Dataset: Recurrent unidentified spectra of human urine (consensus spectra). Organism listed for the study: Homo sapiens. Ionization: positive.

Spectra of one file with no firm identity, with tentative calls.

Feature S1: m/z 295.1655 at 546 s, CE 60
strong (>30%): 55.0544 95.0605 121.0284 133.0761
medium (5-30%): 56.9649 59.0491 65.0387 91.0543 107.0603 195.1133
Best ion formula, uncertain: C15H23N2O4+.
Fragment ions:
195.1133 C10H15N2O2+
133.0761 C8H9N2+
121.0284 C7H5O2+
107.0603 C6H7N2+
95.0605 C5H7N2+
91.0543 C7H7+
65.0387 C5H5+
59.0491 C3H7O+
55.0544 C4H7+

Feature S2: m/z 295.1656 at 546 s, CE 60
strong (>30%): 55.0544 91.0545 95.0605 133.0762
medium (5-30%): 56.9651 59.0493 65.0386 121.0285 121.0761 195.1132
Best ion formula, uncertain: C15H23N2O4+.
Fragment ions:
195.1132 C10H15N2O2+
133.0762 C8H9N2+
121.0761 C7H9N2+
121.0285 C7H5O2+
95.0605 C5H7N2+
91.0545 C7H7+
65.0386 C5H5+
59.0493 C3H7O+
55.0544 C4H7+

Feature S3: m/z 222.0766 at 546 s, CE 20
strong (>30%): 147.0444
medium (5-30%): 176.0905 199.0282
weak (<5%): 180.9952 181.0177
Best ion formula, uncertain: C11H12NO4+.
Fragment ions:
147.0444 C9H7O2+ (loss of C2H5NO2)
